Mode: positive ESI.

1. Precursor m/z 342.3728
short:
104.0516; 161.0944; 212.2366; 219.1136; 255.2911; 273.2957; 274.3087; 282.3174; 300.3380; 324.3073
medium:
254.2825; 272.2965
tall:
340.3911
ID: Ion formula probably C22H48NO+. This spectrum alone may not be enough to confirm it. Much of the strong signal is not assigned to this ion. tR 10.4 min.

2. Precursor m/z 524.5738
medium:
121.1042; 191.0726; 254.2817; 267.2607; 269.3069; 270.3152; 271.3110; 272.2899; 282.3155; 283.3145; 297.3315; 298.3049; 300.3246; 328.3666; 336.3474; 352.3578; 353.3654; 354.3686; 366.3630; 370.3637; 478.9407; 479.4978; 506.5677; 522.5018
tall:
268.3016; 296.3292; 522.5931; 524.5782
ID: Ion formula probably C35H74NO+. This scan alone may not settle the call. tR 10.5 min.

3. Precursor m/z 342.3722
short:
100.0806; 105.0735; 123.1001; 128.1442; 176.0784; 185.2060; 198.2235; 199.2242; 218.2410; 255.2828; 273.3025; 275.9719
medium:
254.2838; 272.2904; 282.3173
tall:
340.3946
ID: Ion formula probably C22H48NO+. This spectrum alone may not be enough to confirm it. Much of the strong signal is not assigned to this ion. tR 10.5 min.

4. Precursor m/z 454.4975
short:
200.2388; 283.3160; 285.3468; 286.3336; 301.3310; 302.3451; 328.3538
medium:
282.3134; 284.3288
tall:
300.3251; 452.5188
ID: Ion formula probably C30H64NO+. This scan alone may not settle the call. tR 10.5 min.

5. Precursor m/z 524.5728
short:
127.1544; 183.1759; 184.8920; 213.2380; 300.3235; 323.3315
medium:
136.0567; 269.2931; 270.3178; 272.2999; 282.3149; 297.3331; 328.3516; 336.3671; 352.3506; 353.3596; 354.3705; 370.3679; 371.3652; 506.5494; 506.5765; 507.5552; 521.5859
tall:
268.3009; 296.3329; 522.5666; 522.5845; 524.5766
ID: Ion formula probably C35H74NO+. This scan alone may not settle the call. tR 10.5 min.

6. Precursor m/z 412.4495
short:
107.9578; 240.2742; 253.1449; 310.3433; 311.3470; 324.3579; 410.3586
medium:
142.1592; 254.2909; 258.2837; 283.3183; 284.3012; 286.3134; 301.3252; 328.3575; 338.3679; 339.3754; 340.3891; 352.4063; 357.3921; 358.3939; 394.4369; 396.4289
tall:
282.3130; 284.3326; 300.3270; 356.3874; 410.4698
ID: Ion formula probably C27H58NO+. This scan alone may not settle the call. tR 10.6 min.

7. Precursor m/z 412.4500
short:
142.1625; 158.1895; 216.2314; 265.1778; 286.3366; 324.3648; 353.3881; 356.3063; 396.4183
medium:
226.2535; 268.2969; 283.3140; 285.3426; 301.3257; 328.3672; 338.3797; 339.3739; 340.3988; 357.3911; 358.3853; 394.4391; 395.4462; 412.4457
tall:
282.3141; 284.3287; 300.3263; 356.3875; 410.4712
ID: Ion formula probably C27H58NO+. This scan alone may not settle the call. tR 10.6 min.

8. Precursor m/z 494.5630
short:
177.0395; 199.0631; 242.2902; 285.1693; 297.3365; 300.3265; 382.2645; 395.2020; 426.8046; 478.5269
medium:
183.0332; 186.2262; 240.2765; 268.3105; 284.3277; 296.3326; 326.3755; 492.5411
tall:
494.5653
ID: Ion formula probably C34H72N+. This scan alone may not settle the call. tR 10.6 min.

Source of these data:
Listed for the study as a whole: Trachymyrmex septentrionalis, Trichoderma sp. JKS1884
Acquired on: maXis
Treatment: PBS control
Material: fungus garden
Time: day 4
Extract: dichloromethane:methanol 2:1
Study: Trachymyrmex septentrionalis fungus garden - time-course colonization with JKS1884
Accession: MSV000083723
